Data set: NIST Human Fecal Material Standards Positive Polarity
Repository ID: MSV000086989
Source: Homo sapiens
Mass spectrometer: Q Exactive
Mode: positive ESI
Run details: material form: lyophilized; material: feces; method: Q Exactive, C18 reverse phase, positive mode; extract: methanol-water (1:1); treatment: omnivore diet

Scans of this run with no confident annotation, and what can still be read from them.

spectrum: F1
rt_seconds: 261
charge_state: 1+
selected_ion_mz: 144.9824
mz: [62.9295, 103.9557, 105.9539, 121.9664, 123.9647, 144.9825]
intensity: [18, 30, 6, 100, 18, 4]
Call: Reads as inorganic or metal-containing ion. Confidence 0.80.

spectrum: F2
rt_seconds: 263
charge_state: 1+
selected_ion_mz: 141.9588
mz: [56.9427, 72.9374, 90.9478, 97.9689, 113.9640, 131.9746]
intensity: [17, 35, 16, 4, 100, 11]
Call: Reads as inorganic or metal-containing ion. Confidence 0.80.

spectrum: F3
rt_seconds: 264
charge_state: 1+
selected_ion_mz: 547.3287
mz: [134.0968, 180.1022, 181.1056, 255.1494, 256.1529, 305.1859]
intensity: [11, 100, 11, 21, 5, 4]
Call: Ion C32H43N4O4+, likely [M+H]+ of C32H42N4O4; structure open. Class: Tetrapyrroles and derivatives. This scan alone may not settle the call. Confidence 0.74.
Fragment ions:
- 134.0968 = C9H12N+
- 180.1022 = C10H14NO2+
- 255.1494 = C16H19N2O+

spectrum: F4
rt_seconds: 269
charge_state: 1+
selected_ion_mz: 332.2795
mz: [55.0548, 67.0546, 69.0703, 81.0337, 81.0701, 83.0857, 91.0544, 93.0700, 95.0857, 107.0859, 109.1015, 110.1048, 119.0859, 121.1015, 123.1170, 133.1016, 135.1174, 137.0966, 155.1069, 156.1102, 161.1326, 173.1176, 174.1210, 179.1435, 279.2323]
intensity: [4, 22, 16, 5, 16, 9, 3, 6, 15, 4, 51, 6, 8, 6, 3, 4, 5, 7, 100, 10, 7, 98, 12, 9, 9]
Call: Ion C18H38NO4+, likely [M+NH4]+ of C18H34O4; structure open. Class: Fatty Acyls. Confidence 0.86.
Fragment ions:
- 67.0546 = C5H7+
- 69.0703 = C5H9+
- 81.0337 = C5H5O+
- 81.0701 = C6H9+
- 83.0857 = C6H11+
- 93.0700 = C7H9+
- 95.0857 = C7H11+
- 107.0859 = C8H11+
- 109.1015 = C8H13+
- 119.0859 = C9H11+
- 121.1015 = C9H13+
- 135.1174 = C10H15+
- 137.0966 = C9H13O+
- 155.1069 = C9H15O2+
- 161.1326 = C12H17+
- 173.1176 = C9H17O3+
- 179.1435 = C12H19O+
- 279.2323 = C18H31O2+ (2 H2O + NH3 lost)

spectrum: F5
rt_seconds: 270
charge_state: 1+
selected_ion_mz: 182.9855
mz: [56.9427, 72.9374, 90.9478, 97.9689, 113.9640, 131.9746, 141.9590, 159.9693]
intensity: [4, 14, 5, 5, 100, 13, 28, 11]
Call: Reads as inorganic or metal-containing ion. Confidence 0.80.

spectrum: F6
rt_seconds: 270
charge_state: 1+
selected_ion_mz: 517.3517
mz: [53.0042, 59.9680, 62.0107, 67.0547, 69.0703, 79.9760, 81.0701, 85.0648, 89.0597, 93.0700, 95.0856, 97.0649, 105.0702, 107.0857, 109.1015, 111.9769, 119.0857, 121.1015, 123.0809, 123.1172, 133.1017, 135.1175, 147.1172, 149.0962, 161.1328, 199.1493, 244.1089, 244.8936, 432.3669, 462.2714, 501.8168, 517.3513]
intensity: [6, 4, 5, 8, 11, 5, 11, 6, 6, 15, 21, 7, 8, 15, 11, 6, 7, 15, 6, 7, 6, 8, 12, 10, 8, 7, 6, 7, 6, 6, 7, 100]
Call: Low-mass fragments fit 161.1328 C12H17+, 149.0962 C10H13O+, 147.1172 C11H15+, 135.1175 C10H15+, 133.1017 C10H13+, 123.1172 C9H15+, 123.0809 C8H11O+, 121.1015 C9H13+, 119.0857 C9H11+, 109.1015 C8H13+, 107.0857 C8H11+, 105.0702 C8H9+, 97.0649 C6H9O+, 95.0856 C7H11+, 93.0700 C7H9+, 89.0597 C4H9O2+, 85.0648 C5H9O+, 81.0701 C6H9+, 69.0703 C5H9+, 67.0547 C5H7+. Possible markers: 89.0597 (polyethylene glycol unit). Tentative formulas, best first: C31H49O6+ 0.40.

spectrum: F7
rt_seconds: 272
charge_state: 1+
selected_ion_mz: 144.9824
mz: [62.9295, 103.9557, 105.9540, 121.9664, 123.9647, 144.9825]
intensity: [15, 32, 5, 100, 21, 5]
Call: Reads as inorganic or metal-containing ion. Confidence 0.80.

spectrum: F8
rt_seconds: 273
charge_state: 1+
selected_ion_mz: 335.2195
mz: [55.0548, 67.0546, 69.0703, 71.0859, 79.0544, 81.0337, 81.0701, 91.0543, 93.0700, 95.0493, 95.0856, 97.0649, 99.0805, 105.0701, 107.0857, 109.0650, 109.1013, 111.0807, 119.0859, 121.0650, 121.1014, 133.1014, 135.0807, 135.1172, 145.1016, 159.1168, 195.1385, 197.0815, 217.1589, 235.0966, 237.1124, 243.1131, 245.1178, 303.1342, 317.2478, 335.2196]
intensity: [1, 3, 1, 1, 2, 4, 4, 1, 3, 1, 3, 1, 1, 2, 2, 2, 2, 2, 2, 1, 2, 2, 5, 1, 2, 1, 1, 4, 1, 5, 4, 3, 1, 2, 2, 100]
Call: Ion C18H32NaO4+, likely [M+Na]+ of C18H32O4; structure open. This scan alone may not settle the call. Confidence 0.79.
Fragment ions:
- 55.0548 = C4H7+
- 67.0546 = C5H7+
- 69.0703 = C5H9+
- 71.0859 = C5H11+
- 79.0544 = C6H7+
- 81.0337 = C5H5O+
- 81.0701 = C6H9+
- 91.0543 = C7H7+
- 93.0700 = C7H9+
- 95.0493 = C6H7O+
- 95.0856 = C7H11+
- 97.0649 = C6H9O+
- 99.0805 = C6H11O+
- 105.0701 = C8H9+
- 107.0857 = C8H11+
- 109.0650 = C7H9O+
- 109.1013 = C8H13+
- 111.0807 = C7H11O+
- 119.0859 = C9H11+
- 121.0650 = C8H9O+
- 121.1014 = C9H13+
- 133.1014 = C10H13+
- 135.0807 = C9H11O+
- 135.1172 = C10H15+
- 145.1016 = C11H13+
- 159.1168 = C12H15+
- 195.1385 = C12H19O2+
- 217.1589 = C15H21O+
- 335.2196 = C18H32NaO4+ (precursor)

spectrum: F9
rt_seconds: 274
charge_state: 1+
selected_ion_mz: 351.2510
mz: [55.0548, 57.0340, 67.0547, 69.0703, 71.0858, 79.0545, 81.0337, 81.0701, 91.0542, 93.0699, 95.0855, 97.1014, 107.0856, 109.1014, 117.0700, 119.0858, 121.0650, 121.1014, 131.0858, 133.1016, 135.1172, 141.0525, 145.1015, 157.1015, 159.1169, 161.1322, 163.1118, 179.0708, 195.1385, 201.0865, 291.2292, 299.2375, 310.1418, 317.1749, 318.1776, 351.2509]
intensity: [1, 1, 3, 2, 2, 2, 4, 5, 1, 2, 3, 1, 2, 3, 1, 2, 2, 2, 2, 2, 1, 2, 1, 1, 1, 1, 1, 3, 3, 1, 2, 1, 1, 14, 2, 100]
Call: Ion C19H36NaO4+, likely [M+Na]+ of C19H36O4; structure open. Confidence 0.96.
Ranked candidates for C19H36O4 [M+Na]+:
- Avocadene 1-acetate, C=CCCCCCCCCCCCC(O)CC(O)COC(C)=O, p=14%
- not listed, p=86%
Fragment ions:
- 55.0548 = C4H7+
- 57.0340 = C3H5O+
- 67.0547 = C5H7+
- 69.0703 = C5H9+
- 71.0858 = C5H11+
- 79.0545 = C6H7+
- 81.0337 = C5H5O+
- 81.0701 = C6H9+
- 91.0542 = C7H7+
- 93.0699 = C7H9+
- 95.0855 = C7H11+
- 97.1014 = C7H13+
- 107.0856 = C8H11+
- 109.1014 = C8H13+
- 117.0700 = C9H9+
- 119.0858 = C9H11+
- 121.0650 = C8H9O+
- 121.1014 = C9H13+
- 131.0858 = C10H11+
- 133.1016 = C10H13+
- 135.1172 = C10H15+
- 141.0525 = C5H10NaO3+
- 145.1015 = C11H13+
- 157.1015 = C12H13+
- 159.1169 = C12H15+
- 161.1322 = C12H17+
- 163.1118 = C11H15O+
- 195.1385 = C12H19O2+
- 291.2292 = C17H32NaO2+ (C2H4O2 lost)
- 351.2509 = C19H36NaO4+ (precursor)

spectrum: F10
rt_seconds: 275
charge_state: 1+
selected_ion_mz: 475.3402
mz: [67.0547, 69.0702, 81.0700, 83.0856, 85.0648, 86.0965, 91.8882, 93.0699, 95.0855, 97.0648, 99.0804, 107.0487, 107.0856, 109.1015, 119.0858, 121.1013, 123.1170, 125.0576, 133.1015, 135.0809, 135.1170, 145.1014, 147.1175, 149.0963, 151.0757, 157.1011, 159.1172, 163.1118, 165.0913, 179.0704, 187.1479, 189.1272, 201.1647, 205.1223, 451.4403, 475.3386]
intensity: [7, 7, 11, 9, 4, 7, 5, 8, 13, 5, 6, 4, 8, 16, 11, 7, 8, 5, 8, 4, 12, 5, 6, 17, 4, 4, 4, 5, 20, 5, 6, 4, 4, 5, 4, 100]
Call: Low-mass fragments fit 165.0913 C10H13O2+, 163.1118 C11H15O+, 159.1172 C12H15+, 157.1011 C12H13+, 151.0757 C9H11O2+, 149.0963 C10H13O+, 147.1175 C11H15+, 145.1014 C11H13+, 135.1170 C10H15+, 135.0809 C9H11O+, 133.1015 C10H13+, 123.1170 C9H15+, 121.1013 C9H13+, 119.0858 C9H11+, 109.1015 C8H13+, 107.0856 C8H11+, 99.0804 C6H11O+, 97.0648 C6H9O+, 95.0855 C7H11+, 93.0699 C7H9+, 86.0965 C5H12N+, 85.0648 C5H9O+, 83.0856 C6H11+, 81.0700 C6H9+, 69.0702 C5H9+, 67.0547 C5H7+. Possible markers: 86.0965 (leucine or isoleucine immonium).

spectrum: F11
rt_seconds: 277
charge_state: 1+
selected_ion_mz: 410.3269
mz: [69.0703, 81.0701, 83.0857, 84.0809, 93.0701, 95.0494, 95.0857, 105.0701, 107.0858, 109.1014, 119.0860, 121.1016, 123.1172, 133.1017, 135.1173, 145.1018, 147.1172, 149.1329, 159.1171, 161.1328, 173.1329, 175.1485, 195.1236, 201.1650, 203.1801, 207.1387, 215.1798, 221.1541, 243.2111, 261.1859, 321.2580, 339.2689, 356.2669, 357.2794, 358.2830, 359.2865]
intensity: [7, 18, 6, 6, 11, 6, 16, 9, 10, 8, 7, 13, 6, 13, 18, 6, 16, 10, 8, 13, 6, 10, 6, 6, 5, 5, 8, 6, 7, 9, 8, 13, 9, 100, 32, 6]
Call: Ion C24H44NO4+, likely [M+NH4]+ of C24H40O4; structure open. Class: Steroids and steroid derivatives. Confidence 0.95.
Ranked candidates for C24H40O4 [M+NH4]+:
- Deoxycholic acid, CC(CCC(=O)O)C1CCC2C3CCC4CC(O)CCC4(C)C3CC(O)C12C, p=26%
- Hyodeoxycholic acid, CC(CCC(=O)O)C1CCC2C3CC(O)C4CC(O)CCC4(C)C3CCC12C, p=9%
- CC(CCC(=O)O)C1CCC2C3CCC4CC(O)CCC4(C)C3C(O)CC12C, p=5%
- Avideoxycholic acid, CC(CCC(=O)O)C1C(O)CC2C3CCC4CC(O)CCC4(C)C3CCC21C, p=4%
- 1beta,3alpha-Dihydroxy-5beta-cholan-24-oic Acid, CC(CCC(=O)O)C1CCC2C3CCC4CC(O)CC(O)C4(C)C3CCC12C, p=3%
- not listed, p=53%
Fragment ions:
- 69.0703 = C5H9+
- 81.0701 = C6H9+
- 83.0857 = C6H11+
- 93.0701 = C7H9+
- 95.0494 = C6H7O+
- 95.0857 = C7H11+
- 105.0701 = C8H9+
- 107.0858 = C8H11+
- 109.1014 = C8H13+
- 119.0860 = C9H11+
- 121.1016 = C9H13+
- 123.1172 = C9H15+
- 133.1017 = C10H13+
- 135.1173 = C10H15+
- 145.1018 = C11H13+
- 147.1172 = C11H15+
- 149.1329 = C11H17+
- 159.1171 = C12H15+
- 161.1328 = C12H17+
- 173.1329 = C13H17+
- 175.1485 = C13H19+
- 201.1650 = C15H21+
- 203.1801 = C15H23+
- 207.1387 = C13H19O2+
- 215.1798 = C16H23+
- 221.1541 = C14H21O2+
- 321.2580 = C24H33+ (H11NO4 lost)
- 339.2689 = C24H35O+ (H9NO3 lost)
- 357.2794 = C24H37O2+ (2 H2O + NH3 lost)

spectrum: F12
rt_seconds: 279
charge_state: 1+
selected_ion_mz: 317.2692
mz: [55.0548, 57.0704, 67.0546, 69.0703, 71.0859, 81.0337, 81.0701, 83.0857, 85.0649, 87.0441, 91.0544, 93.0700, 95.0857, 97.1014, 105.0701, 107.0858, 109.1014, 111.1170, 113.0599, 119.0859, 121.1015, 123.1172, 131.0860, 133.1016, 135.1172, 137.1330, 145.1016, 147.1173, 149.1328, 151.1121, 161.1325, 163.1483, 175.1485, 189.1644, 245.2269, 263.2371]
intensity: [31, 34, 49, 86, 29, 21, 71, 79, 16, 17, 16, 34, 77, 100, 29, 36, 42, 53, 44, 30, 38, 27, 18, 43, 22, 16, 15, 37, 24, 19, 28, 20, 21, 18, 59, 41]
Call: Likely 9,10-Dihydroxystearic acid, CCCCCCCCC(O)C(O)CCCCCCCC(=O)O or a close isomer (C18H36O4, [M+H]+). Class: Fatty Acyls. Confidence 0.83.
Fragment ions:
- 55.0548 = C4H7+
- 57.0704 = C4H9+
- 67.0546 = C5H7+
- 69.0703 = C5H9+
- 71.0859 = C5H11+
- 81.0337 = C5H5O+
- 81.0701 = C6H9+
- 83.0857 = C6H11+
- 85.0649 = C5H9O+
- 87.0441 = C4H7O2+
- 91.0544 = C7H7+
- 93.0700 = C7H9+
- 95.0857 = C7H11+
- 97.1014 = C7H13+
- 105.0701 = C8H9+
- 107.0858 = C8H11+
- 109.1014 = C8H13+
- 111.1170 = C8H15+
- 113.0599 = C6H9O2+
- 119.0859 = C9H11+
- 121.1015 = C9H13+
- 123.1172 = C9H15+
- 131.0860 = C10H11+
- 133.1016 = C10H13+
- 135.1172 = C10H15+
- 137.1330 = C10H17+
- 145.1016 = C11H13+
- 147.1173 = C11H15+
- 149.1328 = C11H17+
- 151.1121 = C10H15O+
- 161.1325 = C12H17+
- 163.1483 = C12H19+
- 245.2269 = C18H29+ (H8O4 lost)
- 263.2371 = C18H31O+ (3 H2O lost)

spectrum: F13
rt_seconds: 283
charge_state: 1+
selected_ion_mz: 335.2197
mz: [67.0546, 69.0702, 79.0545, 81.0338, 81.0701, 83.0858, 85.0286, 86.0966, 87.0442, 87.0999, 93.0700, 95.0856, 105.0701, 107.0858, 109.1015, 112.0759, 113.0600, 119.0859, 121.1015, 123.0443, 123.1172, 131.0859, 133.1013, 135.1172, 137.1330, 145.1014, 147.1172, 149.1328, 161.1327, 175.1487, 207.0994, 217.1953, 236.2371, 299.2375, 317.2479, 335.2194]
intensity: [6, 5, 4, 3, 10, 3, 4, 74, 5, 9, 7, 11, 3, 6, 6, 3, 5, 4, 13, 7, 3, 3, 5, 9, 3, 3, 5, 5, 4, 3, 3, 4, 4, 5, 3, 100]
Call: Low-mass fragments fit 149.1328 C11H17+, 135.1172 C10H15+, 133.1013 C10H13+, 123.0443 C7H7O2+, 121.1015 C9H13+, 113.0600 C6H9O2+, 109.1015 C8H13+, 107.0858 C8H11+, 95.0856 C7H11+, 93.0700 C7H9+, 87.0442 C4H7O2+, 86.0966 C5H12N+, 85.0286 C4H5O2+, 81.0701 C6H9+, 69.0702 C5H9+, 67.0546 C5H7+. Possible markers: 86.0966 (leucine or isoleucine immonium).

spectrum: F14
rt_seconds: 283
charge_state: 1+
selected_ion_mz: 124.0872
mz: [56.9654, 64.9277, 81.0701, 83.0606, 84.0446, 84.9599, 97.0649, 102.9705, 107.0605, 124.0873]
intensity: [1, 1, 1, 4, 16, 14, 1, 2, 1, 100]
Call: Ion formula probably C6H10N3+.

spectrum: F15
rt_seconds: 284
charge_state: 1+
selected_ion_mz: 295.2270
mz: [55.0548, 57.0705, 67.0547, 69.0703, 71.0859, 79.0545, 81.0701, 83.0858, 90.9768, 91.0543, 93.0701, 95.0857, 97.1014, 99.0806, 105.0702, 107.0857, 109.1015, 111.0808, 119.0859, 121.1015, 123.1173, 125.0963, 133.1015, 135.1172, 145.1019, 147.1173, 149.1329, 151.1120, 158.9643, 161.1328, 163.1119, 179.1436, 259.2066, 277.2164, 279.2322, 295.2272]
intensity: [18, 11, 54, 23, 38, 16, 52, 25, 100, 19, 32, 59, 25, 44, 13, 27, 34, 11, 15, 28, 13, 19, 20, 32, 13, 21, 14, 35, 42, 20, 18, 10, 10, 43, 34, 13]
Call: Ion C18H31O3+, likely [M+H]+ of C18H30O3; structure open. Confidence 0.83.
Fragment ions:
- 55.0548 = C4H7+
- 57.0705 = C4H9+
- 67.0547 = C5H7+
- 69.0703 = C5H9+
- 71.0859 = C5H11+
- 79.0545 = C6H7+
- 81.0701 = C6H9+
- 83.0858 = C6H11+
- 91.0543 = C7H7+
- 93.0701 = C7H9+
- 95.0857 = C7H11+
- 97.1014 = C7H13+
- 99.0806 = C6H11O+
- 105.0702 = C8H9+
- 107.0857 = C8H11+
- 109.1015 = C8H13+
- 111.0808 = C7H11O+
- 119.0859 = C9H11+
- 121.1015 = C9H13+
- 123.1173 = C9H15+
- 125.0963 = C8H13O+
- 133.1015 = C10H13+
- 135.1172 = C10H15+
- 145.1019 = C11H13+
- 147.1173 = C11H15+
- 149.1329 = C11H17+
- 151.1120 = C10H15O+
- 161.1328 = C12H17+
- 163.1119 = C11H15O+
- 179.1436 = C12H19O+
- 259.2066 = C18H27O+ (2 H2O lost)
- 277.2164 = C18H29O2+ (H2O lost)
- 295.2272 = C18H31O3+ (precursor)

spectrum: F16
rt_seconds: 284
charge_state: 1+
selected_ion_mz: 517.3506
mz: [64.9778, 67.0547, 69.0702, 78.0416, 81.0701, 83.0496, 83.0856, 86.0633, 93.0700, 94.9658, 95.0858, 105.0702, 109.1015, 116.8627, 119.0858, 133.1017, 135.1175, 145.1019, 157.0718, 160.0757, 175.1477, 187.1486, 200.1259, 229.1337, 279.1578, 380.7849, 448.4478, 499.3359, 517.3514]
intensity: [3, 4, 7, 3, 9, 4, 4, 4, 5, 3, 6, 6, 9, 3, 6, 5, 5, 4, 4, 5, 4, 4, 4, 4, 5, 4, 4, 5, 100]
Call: Ion C29H50NaO6+, likely [M+Na]+ of C29H50O6; structure open. This ion alone may not settle the call. Confidence 0.75.
Fragment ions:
- 67.0547 = C5H7+
- 69.0702 = C5H9+
- 81.0701 = C6H9+
- 83.0496 = C5H7O+
- 83.0856 = C6H11+
- 93.0700 = C7H9+
- 95.0858 = C7H11+
- 105.0702 = C8H9+
- 109.1015 = C8H13+
- 119.0858 = C9H11+
- 133.1017 = C10H13+
- 135.1175 = C10H15+
- 145.1019 = C11H13+
- 175.1477 = C13H19+
- 187.1486 = C14H19+
- 279.1578 = C14H24NaO4+
- 517.3514 = C29H50NaO6+ (precursor)
